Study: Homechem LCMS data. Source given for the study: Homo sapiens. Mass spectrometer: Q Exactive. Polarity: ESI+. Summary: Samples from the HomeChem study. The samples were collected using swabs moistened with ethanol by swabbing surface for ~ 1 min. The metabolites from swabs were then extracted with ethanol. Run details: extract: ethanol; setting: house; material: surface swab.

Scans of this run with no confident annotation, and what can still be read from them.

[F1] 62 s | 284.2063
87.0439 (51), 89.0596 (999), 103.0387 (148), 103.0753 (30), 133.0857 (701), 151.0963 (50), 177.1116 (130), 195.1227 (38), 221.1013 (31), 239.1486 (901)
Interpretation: Tentatively 3,6,9,12,15-Pentaoxaheptadecan-1-ol, CCOCCOCCOCCOCCOCCO (C12H26O6, [M+NH4]+). Likely class: Organooxygen compounds. Estimated probability 0.54.
Possible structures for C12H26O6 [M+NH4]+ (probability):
- 3,6,9,12,15-Pentaoxaheptadecan-1-ol, CCOCCOCCOCCOCCOCCO (0.54)
- other (0.46)
Peaks:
- m/z 239.1486 C10H23O6+ (C2H7N lost)
- m/z 151.0963 C6H15O4+
- m/z 103.0387 C4H7O3+
- m/z 89.0596 C4H9O2+
- m/z 87.0439 C4H7O2+

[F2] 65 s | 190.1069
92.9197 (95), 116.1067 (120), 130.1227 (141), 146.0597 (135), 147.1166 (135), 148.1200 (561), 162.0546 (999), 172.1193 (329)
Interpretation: Tentative composition C8H16NO4+. This scan alone may not settle the call.

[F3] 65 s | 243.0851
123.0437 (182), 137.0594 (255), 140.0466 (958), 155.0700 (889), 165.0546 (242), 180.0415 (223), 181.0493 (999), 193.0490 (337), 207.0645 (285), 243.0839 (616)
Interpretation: Neutral losses: 2 H2O to 207.0645. Low-mass fragments fit 155.0700 C8H11O3+, 123.0437 C7H7O2+. Ranked ion formulas (unconfirmed): C10H12N4NaO2+ 0.13. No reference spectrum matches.

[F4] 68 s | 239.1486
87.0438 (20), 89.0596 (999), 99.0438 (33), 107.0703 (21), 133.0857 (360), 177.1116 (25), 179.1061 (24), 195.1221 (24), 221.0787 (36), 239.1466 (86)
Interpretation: [M+H]+ of C10H22O6, probably pentaethylene glycol, OCCOCCOCCOCCOCCO. Likely class: Organooxygen compounds. Estimated probability 0.88.
Possible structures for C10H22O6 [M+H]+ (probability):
- pentaethylene glycol, OCCOCCOCCOCCOCCO (0.88)
- other (0.12)
Peaks:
- m/z 239.1466 C10H23O6+ precursor
- m/z 89.0596 C4H9O2+ (*CCOCCO)

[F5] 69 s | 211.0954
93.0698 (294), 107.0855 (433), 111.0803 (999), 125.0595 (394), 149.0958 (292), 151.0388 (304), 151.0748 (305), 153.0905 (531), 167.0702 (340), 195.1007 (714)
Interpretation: Tentative composition C11H15O4+. Estimated probability 0.83.
Peaks:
- m/z 167.0702 C9H11O3+ (C2H4O lost)
- m/z 153.0905 C9H13O2+ (C2H2O2 lost)
- m/z 151.0748 C9H11O2+ (C2H4O2 lost)
- m/z 151.0388 C8H7O3+ (C3H8O lost)
- m/z 149.0958 C10H13O+ (CH2O3 lost)
- m/z 125.0595 C7H9O2+ (C4H6O2 lost)
- m/z 111.0803 C7H11O+
- m/z 107.0855 C8H11+
- m/z 93.0698 C7H9+

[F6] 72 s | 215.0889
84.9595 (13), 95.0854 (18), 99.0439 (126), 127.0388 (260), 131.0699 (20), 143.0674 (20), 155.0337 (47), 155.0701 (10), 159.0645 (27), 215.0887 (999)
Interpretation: Tentative composition C8H16NaO5+. This ion alone may not settle the call. Estimated probability 0.64.
Peaks:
- m/z 215.0887 C8H16NaO5+ precursor
- m/z 159.0645 C7H11O4+ (CH5NaO lost)
- m/z 143.0674 C5H12NaO3+ (C3H4O2 lost)
- m/z 131.0699 C6H11O3+ (C2H5NaO2 lost)
- m/z 127.0388 C6H7O3+ (C2H9NaO2 lost)
- m/z 99.0439 C5H7O2+
- m/z 95.0854 C7H11+

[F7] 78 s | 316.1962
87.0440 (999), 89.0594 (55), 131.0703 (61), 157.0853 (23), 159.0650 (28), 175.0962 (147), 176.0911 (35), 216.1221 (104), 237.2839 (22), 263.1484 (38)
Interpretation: Tentative composition C12H30NO8+. This ion alone may not settle the call. Estimated probability 0.81.
Peaks:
- m/z 216.1221 C10H18NO4+
- m/z 131.0703 C6H11O3+
- m/z 89.0594 C4H9O2+
- m/z 87.0440 C4H7O2+

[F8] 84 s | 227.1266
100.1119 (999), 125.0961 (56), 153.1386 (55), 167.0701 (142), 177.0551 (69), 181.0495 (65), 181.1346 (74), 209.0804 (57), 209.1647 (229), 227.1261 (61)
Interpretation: C12H19O4+; most likely C12H18O4 as [M+H]+. No structure assigned. Much of the strong signal is not assigned to this ion.

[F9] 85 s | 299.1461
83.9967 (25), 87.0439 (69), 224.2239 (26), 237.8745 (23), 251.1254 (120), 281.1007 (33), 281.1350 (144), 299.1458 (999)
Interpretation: C13H24NaO6+; most likely C13H24O6 as [M+Na]+. No structure assigned. This scan alone may not settle the call. Estimated probability 0.89.
Peaks:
- m/z 299.1458 C13H24NaO6+ precursor
- m/z 281.1350 C13H22NaO5+ (H2O lost)
- m/z 251.1254 C12H20NaO4+ (CH4O2 lost)
- m/z 87.0439 C4H7O2+

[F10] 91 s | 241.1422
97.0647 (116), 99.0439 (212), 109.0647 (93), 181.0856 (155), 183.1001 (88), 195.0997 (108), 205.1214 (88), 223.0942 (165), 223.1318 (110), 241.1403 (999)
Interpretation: Neutral losses: H2O to 223.1318, 2 H2O to 205.1214, C2H6O to 195.0997. Low-mass fragments fit 109.0647 C7H9O+, 99.0439 C5H7O2+, 97.0647 C6H9O+. No formula scored well. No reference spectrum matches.

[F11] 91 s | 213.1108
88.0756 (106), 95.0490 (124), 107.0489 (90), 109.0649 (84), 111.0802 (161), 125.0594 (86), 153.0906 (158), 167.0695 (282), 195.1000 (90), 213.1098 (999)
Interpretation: Neutral losses: H2O to 195.1000, C2H6O to 167.0695, C2H4O2 to 153.0906. Low-mass fragments fit 125.0594 C7H9O2+, 111.0802 C7H11O+, 109.0649 C7H9O+, 107.0489 C7H7O+, 95.0490 C6H7O+, 88.0756 C4H10NO+. No formula scored well. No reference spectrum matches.

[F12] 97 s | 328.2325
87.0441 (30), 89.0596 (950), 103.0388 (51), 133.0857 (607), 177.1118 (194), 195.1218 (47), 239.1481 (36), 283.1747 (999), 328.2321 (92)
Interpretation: Tentatively CCOCCOCCOCCOCCOCCOCCO (C14H30O7, [M+NH4]+). Likely class: Organooxygen compounds. Estimated probability 0.63.
Possible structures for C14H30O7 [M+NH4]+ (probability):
- CCOCCOCCOCCOCCOCCOCCO (0.63)
- other (0.37)
Peaks:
- m/z 328.2321 C14H34NO7+ precursor
- m/z 283.1747 C12H27O7+ (C2H7N lost)
- m/z 195.1218 C8H19O5+
- m/z 177.1118 C8H17O4+
- m/z 103.0388 C4H7O3+
- m/z 89.0596 C4H9O2+

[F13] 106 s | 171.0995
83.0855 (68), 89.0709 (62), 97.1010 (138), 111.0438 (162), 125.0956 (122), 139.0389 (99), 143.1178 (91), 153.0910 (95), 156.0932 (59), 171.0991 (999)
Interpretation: Low-mass fragments fit 125.0956 C8H13O+, 111.0438 C6H7O2+, 97.1010 C7H13+. No formula scored well. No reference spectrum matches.

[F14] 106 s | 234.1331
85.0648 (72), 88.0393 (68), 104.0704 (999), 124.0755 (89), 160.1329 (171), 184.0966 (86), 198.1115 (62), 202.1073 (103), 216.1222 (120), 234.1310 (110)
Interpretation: Tentatively Methyl pantothenate, COC(=O)CCNC(=O)C(O)C(C)(C)CO (C10H19NO5, [M+H]+). Likely class: Carboxylic acids and derivatives. Estimated probability 0.63.
Possible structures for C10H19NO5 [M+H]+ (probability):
- Methyl pantothenate, COC(=O)CCNC(=O)C(O)C(C)(C)CO (0.63)
- other (0.37)
Peaks:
- m/z 234.1310 C10H20NO5+ precursor
- m/z 216.1222 C10H18NO4+ (H2O lost)
- m/z 202.1073 C9H16NO4+ (CH4O lost)
- m/z 198.1115 C10H16NO3+ (2 H2O lost)
- m/z 184.0966 C9H14NO3+ (CH6O2 lost)
- m/z 160.1329 C8H18NO2+ (C2H2O3 lost)
- m/z 124.0755 C7H10NO+
- m/z 104.0704 C4H10NO2+
- m/z 88.0393 C3H6NO2+
- m/z 85.0648 C5H9O+

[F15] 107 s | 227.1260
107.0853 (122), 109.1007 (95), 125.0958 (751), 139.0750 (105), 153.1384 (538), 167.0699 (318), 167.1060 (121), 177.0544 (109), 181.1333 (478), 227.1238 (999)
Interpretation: Neutral losses: C2H4O2 to 167.1060. Low-mass fragments fit 153.1384 C9H17N2+, 125.0958 C8H13O+, 109.1007 C8H13+, 107.0853 C8H11+. No formula scored well. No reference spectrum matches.
